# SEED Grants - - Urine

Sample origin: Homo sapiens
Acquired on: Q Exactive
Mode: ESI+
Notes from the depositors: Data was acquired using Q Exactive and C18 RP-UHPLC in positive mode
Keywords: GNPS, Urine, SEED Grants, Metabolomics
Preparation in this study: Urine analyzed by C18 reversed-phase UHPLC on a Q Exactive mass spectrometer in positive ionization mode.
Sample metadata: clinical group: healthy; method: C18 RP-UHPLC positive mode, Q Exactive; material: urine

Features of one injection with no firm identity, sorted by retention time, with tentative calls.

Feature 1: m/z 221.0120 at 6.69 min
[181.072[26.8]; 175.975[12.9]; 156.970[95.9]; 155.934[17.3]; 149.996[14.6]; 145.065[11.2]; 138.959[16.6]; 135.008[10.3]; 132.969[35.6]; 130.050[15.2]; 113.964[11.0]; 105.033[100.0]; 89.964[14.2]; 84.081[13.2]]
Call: No confident formula. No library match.

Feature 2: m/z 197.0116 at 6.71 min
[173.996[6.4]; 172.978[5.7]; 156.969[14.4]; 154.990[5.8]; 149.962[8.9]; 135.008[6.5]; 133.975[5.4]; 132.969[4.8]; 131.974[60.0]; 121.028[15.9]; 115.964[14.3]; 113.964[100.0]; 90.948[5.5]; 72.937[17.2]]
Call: Likely inorganic or metal-containing ion.

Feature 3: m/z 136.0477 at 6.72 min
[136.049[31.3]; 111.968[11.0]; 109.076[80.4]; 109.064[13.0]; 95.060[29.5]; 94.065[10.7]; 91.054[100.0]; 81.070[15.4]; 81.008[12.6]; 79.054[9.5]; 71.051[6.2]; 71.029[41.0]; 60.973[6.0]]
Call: By mass alone: 81.070 C6H9+. No confident formula. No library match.

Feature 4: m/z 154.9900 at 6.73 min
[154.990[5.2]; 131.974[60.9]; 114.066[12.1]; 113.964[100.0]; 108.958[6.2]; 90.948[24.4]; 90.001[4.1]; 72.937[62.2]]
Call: Likely inorganic or metal-containing ion.

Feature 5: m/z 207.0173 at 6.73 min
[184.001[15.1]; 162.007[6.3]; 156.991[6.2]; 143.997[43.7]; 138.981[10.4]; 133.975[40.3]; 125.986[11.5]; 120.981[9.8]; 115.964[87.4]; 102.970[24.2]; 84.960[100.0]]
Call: Likely inorganic or metal-containing ion.

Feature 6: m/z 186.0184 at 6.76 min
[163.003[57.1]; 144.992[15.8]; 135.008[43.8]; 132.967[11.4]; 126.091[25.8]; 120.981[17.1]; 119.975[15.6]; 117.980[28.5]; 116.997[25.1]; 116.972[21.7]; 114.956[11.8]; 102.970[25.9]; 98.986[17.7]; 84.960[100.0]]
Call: Likely inorganic or metal-containing ion.

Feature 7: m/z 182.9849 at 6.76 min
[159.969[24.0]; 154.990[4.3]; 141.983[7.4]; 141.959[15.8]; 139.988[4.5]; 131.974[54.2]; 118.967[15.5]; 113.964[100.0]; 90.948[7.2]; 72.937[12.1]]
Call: Likely inorganic or metal-containing ion.

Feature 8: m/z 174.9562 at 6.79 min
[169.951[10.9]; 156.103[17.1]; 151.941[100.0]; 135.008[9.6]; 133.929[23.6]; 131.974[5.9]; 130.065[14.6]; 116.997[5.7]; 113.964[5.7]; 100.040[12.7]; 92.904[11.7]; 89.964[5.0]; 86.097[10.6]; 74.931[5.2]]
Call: No confident formula. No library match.

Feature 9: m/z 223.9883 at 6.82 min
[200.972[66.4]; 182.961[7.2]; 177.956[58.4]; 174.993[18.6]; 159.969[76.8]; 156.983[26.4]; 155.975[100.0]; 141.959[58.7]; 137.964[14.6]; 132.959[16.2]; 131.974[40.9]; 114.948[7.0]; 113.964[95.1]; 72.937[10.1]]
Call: Likely inorganic or metal-containing ion.

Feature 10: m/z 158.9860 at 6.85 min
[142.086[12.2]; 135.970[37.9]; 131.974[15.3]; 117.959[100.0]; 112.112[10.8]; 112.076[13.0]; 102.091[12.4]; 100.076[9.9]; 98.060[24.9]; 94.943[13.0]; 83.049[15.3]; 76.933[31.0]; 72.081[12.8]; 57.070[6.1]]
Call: Likely inorganic or metal-containing ion. A better scan would help confirm this.

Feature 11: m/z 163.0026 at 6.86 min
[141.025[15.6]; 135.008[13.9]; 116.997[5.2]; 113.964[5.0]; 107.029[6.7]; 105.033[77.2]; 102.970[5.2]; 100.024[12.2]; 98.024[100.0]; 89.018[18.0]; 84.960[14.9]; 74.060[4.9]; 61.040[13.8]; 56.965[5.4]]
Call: Precursor loses CO to 135.008. By mass alone: 98.024 C4H4NO2+. No confident formula. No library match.

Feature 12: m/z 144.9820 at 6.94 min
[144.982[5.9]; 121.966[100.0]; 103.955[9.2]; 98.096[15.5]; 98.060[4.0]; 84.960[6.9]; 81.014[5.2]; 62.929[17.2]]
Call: Likely inorganic or metal-containing ion.

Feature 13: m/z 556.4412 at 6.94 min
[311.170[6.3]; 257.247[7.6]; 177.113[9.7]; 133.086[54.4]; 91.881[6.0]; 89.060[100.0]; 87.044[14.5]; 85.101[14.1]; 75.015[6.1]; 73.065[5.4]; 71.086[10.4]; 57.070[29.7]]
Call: Likely Octaethylene glycol monododecyl ether, CCCCCCCCCCCCOCCOCCOCCOCCOCCOCCOCCOCCO or a close isomer (C28H58O9, [M+NH4]+).
Possible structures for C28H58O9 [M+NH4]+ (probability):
- Octaethylene glycol monododecyl ether, CCCCCCCCCCCCOCCOCCOCCOCCOCCOCCOCCOCCO, p=0.74
- other, p=0.26
Peak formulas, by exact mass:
- 57.070 = C4H9+
- 71.086 = C5H11+
- 73.065 = C4H9O+
- 85.101 = C6H13+
- 87.044 = C4H7O2+
- 89.060 = C4H9O2+
- 133.086 = C6H13O3+
- 257.247 = C16H33O2+

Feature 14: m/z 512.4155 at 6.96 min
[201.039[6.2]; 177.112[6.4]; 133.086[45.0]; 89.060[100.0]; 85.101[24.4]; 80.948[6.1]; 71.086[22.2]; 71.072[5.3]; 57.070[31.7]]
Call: [M+NH4]+ of C26H54O8; a weak lead is Dodecylheptaglycol, CCCCCCCCCCCCOCCOCCOCCOCCOCCOCCOCCO or something close to it. Class: Organooxygen compounds.
Possible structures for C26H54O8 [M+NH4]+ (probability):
- Dodecylheptaglycol, CCCCCCCCCCCCOCCOCCOCCOCCOCCOCCOCCO, p=0.43
- other, p=0.57
Peak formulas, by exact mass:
- 57.070 = C4H9+
- 71.086 = C5H11+
- 85.101 = C6H13+
- 89.060 = C4H9O2+
- 133.086 = C6H13O3+
- 177.112 = C8H17O4+

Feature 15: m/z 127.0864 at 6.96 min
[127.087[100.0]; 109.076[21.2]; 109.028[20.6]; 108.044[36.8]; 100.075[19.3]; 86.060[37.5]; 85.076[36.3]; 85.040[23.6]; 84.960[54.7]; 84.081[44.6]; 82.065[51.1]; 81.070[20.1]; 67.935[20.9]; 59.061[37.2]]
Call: Ion formula C6H11N2O+; adduct and structure open.
Peak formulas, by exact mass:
- 59.061 = C2H7N2+ (loss of C4H4O)
- 82.065 = C5H8N+ (loss of CH3NO)
- 84.081 = C5H10N+ (loss of HNCO)
- 85.040 = C3H5N2O+ (loss of C3H6)
- 85.076 = C4H9N2+ (loss of C2H2O)
- 86.060 = C4H8NO+ (loss of C2H3N)
- 100.075 = C5H10NO+ (loss of HCN)
- 109.076 = C6H9N2+ (loss of H2O)
- 127.087 = precursor

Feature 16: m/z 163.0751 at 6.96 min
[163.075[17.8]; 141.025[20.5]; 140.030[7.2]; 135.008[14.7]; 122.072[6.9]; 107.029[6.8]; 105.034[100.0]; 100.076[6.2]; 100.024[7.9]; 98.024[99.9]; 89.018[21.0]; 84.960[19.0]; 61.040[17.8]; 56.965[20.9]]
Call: Ion formula C10H11O2+; adduct and structure open.

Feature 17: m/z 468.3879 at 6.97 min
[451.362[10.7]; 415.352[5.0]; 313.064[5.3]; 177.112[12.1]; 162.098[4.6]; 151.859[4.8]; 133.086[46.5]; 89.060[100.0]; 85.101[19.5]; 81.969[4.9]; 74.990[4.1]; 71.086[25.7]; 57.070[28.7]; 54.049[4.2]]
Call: [M+NH4]+ of C24H50O7; a weak lead is Hexaethylene glycol monododecyl ether, CCCCCCCCCCCCOCCOCCOCCOCCOCCOCCO or something close to it. Class: Organooxygen compounds.
Possible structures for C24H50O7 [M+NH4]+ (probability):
- Hexaethylene glycol monododecyl ether, CCCCCCCCCCCCOCCOCCOCCOCCOCCOCCO, p=0.34
- other, p=0.66
Peak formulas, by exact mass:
- 57.070 = C4H9+
- 71.086 = C5H11+
- 85.101 = C6H13+
- 451.362 = C24H51O7+ (loss of NH3)

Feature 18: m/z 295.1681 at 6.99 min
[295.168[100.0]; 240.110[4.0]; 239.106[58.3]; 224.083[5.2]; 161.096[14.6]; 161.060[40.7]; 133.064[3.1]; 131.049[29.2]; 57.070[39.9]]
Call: Tentatively 1-(4-tert-butylphenyl)-3-(4-methoxyphenyl)prop-2-en-1-one, COc1ccc(C=CC(=O)c2ccc(C(C)(C)C)cc2)cc1 (C20H22O2, [M+H]+).
Possible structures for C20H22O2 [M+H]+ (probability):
- 1-(4-tert-butylphenyl)-3-(4-methoxyphenyl)prop-2-en-1-one, COc1ccc(C=CC(=O)c2ccc(C(C)(C)C)cc2)cc1, p=0.54
- 1-(4-tert-butylphenyl)-3-(3-methoxyphenyl)prop-2-en-1-one, COc1cccc(C=CC(=O)c2ccc(C(C)(C)C)cc2)c1, p=0.04
- other, p=0.42
Peak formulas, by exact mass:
- 57.070 = C4H9+
- 131.049 = C9H7O+
- 133.064 = C9H9O+
- 161.060 = C10H9O2+
- 161.096 = C11H13O+
- 239.106 = C16H15O2+ (loss of C4H8)
- 295.168 = precursor

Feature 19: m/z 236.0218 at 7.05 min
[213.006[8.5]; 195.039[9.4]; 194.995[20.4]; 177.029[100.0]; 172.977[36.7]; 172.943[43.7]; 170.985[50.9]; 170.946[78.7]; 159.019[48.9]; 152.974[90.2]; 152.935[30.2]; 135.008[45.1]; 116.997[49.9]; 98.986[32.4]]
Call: Likely inorganic or metal-containing ion.

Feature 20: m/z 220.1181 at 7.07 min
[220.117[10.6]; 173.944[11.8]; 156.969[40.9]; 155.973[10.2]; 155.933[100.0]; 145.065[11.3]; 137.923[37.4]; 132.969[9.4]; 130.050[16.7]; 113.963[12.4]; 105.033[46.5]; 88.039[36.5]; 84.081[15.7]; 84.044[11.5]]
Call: Best ion formula, uncertain: C9H18NO5+. Some main peaks are unassigned, so the spectrum may be mixed.

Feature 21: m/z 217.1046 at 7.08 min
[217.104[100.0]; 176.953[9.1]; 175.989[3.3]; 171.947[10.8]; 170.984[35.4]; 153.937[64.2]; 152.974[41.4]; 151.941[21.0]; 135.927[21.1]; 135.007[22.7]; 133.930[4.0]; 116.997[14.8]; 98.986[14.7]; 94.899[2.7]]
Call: Likely inorganic or metal-containing ion.

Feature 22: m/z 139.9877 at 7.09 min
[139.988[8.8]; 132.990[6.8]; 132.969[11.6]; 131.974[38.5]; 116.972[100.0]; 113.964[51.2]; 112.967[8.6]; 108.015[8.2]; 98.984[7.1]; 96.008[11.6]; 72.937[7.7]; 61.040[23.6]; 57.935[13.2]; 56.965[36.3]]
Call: Likely inorganic or metal-containing ion.

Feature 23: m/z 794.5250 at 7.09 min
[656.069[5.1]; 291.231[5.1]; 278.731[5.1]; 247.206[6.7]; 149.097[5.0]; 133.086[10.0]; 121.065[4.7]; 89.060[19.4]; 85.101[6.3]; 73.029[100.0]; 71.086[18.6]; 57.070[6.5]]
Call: C40H76NO14+; most likely C40H72O14 as [M+NH4]+. No structure assigned.
Possible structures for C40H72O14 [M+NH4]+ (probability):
- CCCCCCCCCc1ccc(OCCOCCOCCOCCOCCOCCOCCOCCOCCOCCOCCOCC(=O)OC)cc1, p=0.12
- CCCCCCCCCc1ccc(OCCOCCOCCOCCOCCOCCOCCOCCOCCOCCOCCOCCC(=O)O)cc1, p=0.10
- CCCCCCCCCc1ccc(OCCOCCOCCOCCOCCOCCOCCOCCOCCOCCOCCOCCOC=O)cc1 (in silico), p=0.06
- other, p=0.72
Peak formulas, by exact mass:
- 57.070 = C4H9+
- 71.086 = C5H11+
- 73.029 = C3H5O2+
- 85.101 = C6H13+
- 89.060 = C4H9O2+
- 121.065 = C8H9O+
- 133.086 = C6H13O3+
- 149.097 = C10H13O+
- 247.206 = C17H27O+
- 291.231 = C19H31O2+

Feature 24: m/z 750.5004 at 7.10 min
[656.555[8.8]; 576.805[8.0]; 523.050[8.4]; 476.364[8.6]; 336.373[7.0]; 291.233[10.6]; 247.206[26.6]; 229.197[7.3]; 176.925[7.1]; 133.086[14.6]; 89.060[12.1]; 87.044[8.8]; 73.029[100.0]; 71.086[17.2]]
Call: C38H72NO13+; most likely C38H68O13 as [M+NH4]+. No structure assigned. Class: Phenol ethers.
Possible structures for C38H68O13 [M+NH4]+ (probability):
- CCCCCCCCCc1ccc(OCCOCCOCCOCCOCCOCCOCCOCCOCCOCCOCCC(=O)O)cc1, p=0.13
- CCCCCCCCCc1ccc(OCCOCCOCCOCCOCCOCCOCCOCCOCCOCCOCC(=O)OC)cc1, p=0.10
- CCCCCCCCCc1ccc(OCCOCCOCCOCCOCCOCCOCCOCCOCCOCCOCCOC=O)cc1 (in silico), p=0.10
- other, p=0.67
Peak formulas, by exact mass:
- 71.086 = C5H11+
- 73.029 = C3H5O2+
- 87.044 = C4H7O2+
- 89.060 = C4H9O2+
- 133.086 = C6H13O3+
- 247.206 = C17H27O+
- 291.233 = C19H31O2+

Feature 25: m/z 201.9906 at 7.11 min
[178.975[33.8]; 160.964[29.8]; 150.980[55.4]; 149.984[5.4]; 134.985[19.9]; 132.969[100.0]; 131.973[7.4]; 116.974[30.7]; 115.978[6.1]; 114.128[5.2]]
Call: Likely inorganic or metal-containing ion.

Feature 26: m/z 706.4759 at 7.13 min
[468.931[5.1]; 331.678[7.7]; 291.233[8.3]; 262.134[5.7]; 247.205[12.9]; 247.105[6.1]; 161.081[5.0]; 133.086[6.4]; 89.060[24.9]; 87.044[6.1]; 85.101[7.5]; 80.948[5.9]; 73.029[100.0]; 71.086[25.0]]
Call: C36H68NO12+; most likely C36H64O12 as [M+NH4]+. No structure assigned.
Possible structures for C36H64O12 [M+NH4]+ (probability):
- CCCCCCCCCc1ccc(OCCOCCOCCOCCOCCOCCOCCOCCOCCOCCOC=O)cc1 (in silico), p=0.15
- CCCCCCCCCc1ccc(OCCOCCOCCOCCOCCOCCOCCOCCOCCOCC(=O)OC)cc1, p=0.08
- CCCCCCCCCc1ccc(OCCOCCOCCOCCOCCOCCOCCOCCOCCOCCC(=O)O)cc1, p=0.07
- other, p=0.70
Peak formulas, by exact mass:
- 71.086 = C5H11+
- 73.029 = C3H5O2+
- 85.101 = C6H13+
- 87.044 = C4H7O2+
- 89.060 = C4H9O2+
- 133.086 = C6H13O3+
- 161.081 = C7H13O4+
- 247.205 = C17H27O+
- 291.233 = C19H31O2+

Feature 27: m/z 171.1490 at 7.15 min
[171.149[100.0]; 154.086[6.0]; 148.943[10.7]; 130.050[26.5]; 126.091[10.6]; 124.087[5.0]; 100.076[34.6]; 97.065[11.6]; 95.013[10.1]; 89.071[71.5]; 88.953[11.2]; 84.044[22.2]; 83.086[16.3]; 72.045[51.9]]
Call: [M+H]+ of C9H18N2O; a weak lead is 3-Cyclohexyl-1,1-dimethylurea, CN(C)C(=O)NC1CCCCC1 or something close to it.
Possible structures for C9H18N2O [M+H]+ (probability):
- 3-Cyclohexyl-1,1-dimethylurea, CN(C)C(=O)NC1CCCCC1, p=0.44
- other, p=0.56
Peak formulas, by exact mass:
- 72.045 = C3H6NO+ (loss of C6H13N)
- 83.086 = C6H11+ (loss of C3H8N2O)
- 84.044 = C4H6NO+ (loss of C5H13N)
- 89.071 = C3H9N2O+ (loss of C6H10)
- 97.065 = C6H9O+ (loss of C3H10N2)
- 100.076 = C5H10NO+ (loss of C4H9N)
- 126.091 = C7H12NO+ (loss of C2H7N)
- 171.149 = precursor

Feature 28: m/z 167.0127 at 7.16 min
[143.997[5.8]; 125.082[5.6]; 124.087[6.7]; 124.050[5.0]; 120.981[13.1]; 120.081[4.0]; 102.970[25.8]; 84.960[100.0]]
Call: Likely calcium adduct ion: CaC5H7N2O2+.

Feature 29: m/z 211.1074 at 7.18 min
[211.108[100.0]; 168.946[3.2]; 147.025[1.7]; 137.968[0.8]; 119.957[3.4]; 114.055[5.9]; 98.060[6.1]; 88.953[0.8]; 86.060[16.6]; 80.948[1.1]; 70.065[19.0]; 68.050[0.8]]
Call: [M+H]+ of C10H14N2O3; a weak lead is Cyclic-Pro-hyp, O=C1C2CC(O)CN2C(=O)C2CCCN12 or something close to it.
Possible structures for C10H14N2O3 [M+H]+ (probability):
- Cyclic-Pro-hyp, O=C1C2CC(O)CN2C(=O)C2CCCN12, p=0.60
- other, p=0.40
Peak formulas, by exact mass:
- 68.050 = C4H6N+
- 70.065 = C4H8N+
- 86.060 = C4H8NO+
- 98.060 = C5H8NO+
- 114.055 = C5H8NO2+ (loss of C5H7NO)
- 211.108 = precursor
